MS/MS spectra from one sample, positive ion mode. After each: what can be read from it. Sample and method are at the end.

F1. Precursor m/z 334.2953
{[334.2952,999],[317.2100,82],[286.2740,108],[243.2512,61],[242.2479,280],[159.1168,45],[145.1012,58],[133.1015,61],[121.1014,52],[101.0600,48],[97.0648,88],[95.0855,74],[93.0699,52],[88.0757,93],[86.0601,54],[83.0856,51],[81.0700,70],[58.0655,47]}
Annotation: Ion formula probably C18H40NO4+. This scan alone may not settle the call. RT 257 s.
Fragment ions: m/z 58.0655 C3H8N+; m/z 81.0700 C6H9+; m/z 83.0856 C6H11+; m/z 86.0601 C4H8NO+; m/z 88.0757 C4H10NO+; m/z 93.0699 C7H9+; m/z 95.0855 C7H11+; m/z 97.0648 C6H9O+; m/z 101.0600 C5H9O2+; m/z 121.1014 C9H13+; m/z 133.1015 C10H13+; m/z 145.1012 C11H13+; m/z 159.1168 C12H15+; m/z 242.2479 C15H32NO+ loss of C3H8O3; m/z 286.2740 C17H36NO2+ loss of CH4O2; m/z 334.2952 C18H40NO4+ (precursor)

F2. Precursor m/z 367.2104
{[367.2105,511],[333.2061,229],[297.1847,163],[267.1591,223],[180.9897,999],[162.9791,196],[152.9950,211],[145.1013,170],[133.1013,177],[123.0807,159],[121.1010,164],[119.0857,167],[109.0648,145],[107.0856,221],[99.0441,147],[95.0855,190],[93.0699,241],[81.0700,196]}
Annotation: Ion formula probably C18H32NaO6+. This scan alone may not settle the call. RT 257 s.
Fragment ions: m/z 81.0700 C6H9+; m/z 93.0699 C7H9+; m/z 95.0855 C7H11+; m/z 99.0441 C5H7O2+; m/z 107.0856 C8H11+; m/z 109.0648 C7H9O+; m/z 119.0857 C9H11+; m/z 121.1010 C9H13+; m/z 123.0807 C8H11O+; m/z 133.1013 C10H13+; m/z 145.1013 C11H13+; m/z 267.1591 C15H23O4+; m/z 367.2105 C18H32NaO6+ (precursor)

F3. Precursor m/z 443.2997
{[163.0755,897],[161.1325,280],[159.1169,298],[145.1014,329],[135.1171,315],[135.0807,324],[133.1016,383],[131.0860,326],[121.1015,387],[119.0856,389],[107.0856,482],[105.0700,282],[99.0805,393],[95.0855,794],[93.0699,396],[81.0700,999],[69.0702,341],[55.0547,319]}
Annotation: Likely formula C24H42O7 ([M+H]+, ion C24H43O7+). RT 258 s.
Structure candidates for C24H42O7 [M+H]+, most likely first: CC(CCOC(=O)CCC(=O)O)CCC1(C)C(C)CCC2(C)C1CC(O)C(O)C2(C)O 13%; not listed 87%
Fragment ions: m/z 55.0547 C4H7+; m/z 69.0702 C5H9+; m/z 81.0700 C6H9+; m/z 93.0699 C7H9+; m/z 95.0855 C7H11+; m/z 99.0805 C6H11O+; m/z 105.0700 C8H9+; m/z 107.0856 C8H11+; m/z 119.0856 C9H11+; m/z 121.1015 C9H13+; m/z 131.0860 C10H11+; m/z 133.1016 C10H13+; m/z 135.0807 C9H11O+; m/z 135.1171 C10H15+; m/z 145.1014 C11H13+; m/z 159.1169 C12H15+; m/z 161.1325 C12H17+; m/z 163.0755 C10H11O2+

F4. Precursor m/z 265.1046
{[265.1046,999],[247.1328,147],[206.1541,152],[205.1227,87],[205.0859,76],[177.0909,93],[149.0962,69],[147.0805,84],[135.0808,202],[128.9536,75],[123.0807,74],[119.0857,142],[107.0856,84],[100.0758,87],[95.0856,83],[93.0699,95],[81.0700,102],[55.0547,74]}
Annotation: Small ions: 149.0962 C10H13O+, 135.0808 C9H11O+, 123.0807 C8H11O+, 119.0857 C9H11+, 107.0856 C8H11+, 100.0758 C5H10NO+, 95.0856 C7H11+, 93.0699 C7H9+, 81.0700 C6H9+, 55.0547 C4H7+. No confident formula. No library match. RT 260 s.

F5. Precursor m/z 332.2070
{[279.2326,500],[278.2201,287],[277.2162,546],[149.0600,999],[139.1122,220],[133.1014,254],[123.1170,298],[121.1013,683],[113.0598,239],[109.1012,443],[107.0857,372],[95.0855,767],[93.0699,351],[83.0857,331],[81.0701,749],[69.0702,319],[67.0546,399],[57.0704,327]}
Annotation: Formula candidates: C16H30NO6+ (84% of fragment height). If C16H30NO6+: fragments: 149.0600 C9H9O2+, 139.1122 C9H15O+, 133.1014 C10H13+, 123.1170 C9H15+, 121.1013 C9H13+, 113.0598 C6H9O2+, 109.1012 C8H13+, 107.0857 C8H11+, 95.0855 C7H11+, 93.0699 C7H9+, 83.0857 C6H11+, 81.0701 C6H9+, 69.0702 C5H9+, 67.0546 C5H7+, 57.0704 C4H9+. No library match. RT 261 s.

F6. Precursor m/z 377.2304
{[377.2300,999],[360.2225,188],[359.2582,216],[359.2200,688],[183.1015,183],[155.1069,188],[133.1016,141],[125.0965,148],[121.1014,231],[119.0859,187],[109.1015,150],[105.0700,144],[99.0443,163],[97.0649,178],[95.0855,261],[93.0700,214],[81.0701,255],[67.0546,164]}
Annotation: Ion formula probably C20H34NaO5+. RT 263 s.
Fragment ions: m/z 67.0546 C5H7+; m/z 81.0701 C6H9+; m/z 93.0700 C7H9+; m/z 95.0855 C7H11+; m/z 97.0649 C6H9O+; m/z 99.0443 C5H7O2+; m/z 105.0700 C8H9+; m/z 109.1015 C8H13+; m/z 119.0859 C9H11+; m/z 121.1014 C9H13+; m/z 125.0965 C8H13O+; m/z 133.1016 C10H13+; m/z 155.1069 C9H15O2+; m/z 183.1015 C10H15O3+; m/z 359.2200 C20H32NaO4+ loss of H2O; m/z 377.2300 C20H34NaO5+ (precursor)

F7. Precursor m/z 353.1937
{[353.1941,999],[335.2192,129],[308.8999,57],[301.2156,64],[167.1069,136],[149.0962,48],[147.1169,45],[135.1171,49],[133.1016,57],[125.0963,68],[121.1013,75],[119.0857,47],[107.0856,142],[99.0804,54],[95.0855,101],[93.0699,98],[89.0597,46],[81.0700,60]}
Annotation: Likely formula C17H30O6 ([M+Na]+, ion C17H30NaO6+). This ion alone may not settle the call. RT 264 s.
Fragment ions: m/z 81.0700 C6H9+; m/z 89.0597 C4H9O2+; m/z 93.0699 C7H9+; m/z 95.0855 C7H11+; m/z 99.0804 C6H11O+; m/z 107.0856 C8H11+; m/z 119.0857 C9H11+; m/z 121.1013 C9H13+; m/z 125.0963 C8H13O+; m/z 133.1016 C10H13+; m/z 135.1171 C10H15+; m/z 147.1169 C11H15+; m/z 149.0962 C10H13O+; m/z 167.1069 C10H15O2+; m/z 353.1941 C17H30NaO6+ (precursor)

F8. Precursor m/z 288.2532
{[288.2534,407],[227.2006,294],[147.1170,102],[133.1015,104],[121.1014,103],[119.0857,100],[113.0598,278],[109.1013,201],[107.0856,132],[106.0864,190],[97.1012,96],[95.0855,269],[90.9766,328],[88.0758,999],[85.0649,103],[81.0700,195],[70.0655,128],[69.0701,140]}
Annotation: Likely formula C16H33NO3 ([M+H]+, ion C16H34NO3+). RT 264 s.
Fragment ions: m/z 69.0701 C5H9+; m/z 70.0655 C4H8N+; m/z 81.0700 C6H9+; m/z 85.0649 C5H9O+; m/z 88.0758 C4H10NO+; m/z 95.0855 C7H11+; m/z 97.1012 C7H13+; m/z 106.0864 C4H12NO2+; m/z 107.0856 C8H11+; m/z 109.1013 C8H13+; m/z 113.0598 C6H9O2+; m/z 119.0857 C9H11+; m/z 121.1014 C9H13+; m/z 133.1015 C10H13+; m/z 147.1170 C11H15+; m/z 227.2006 C14H27O2+ loss of C2H7NO; m/z 288.2534 C16H34NO3+ (precursor)
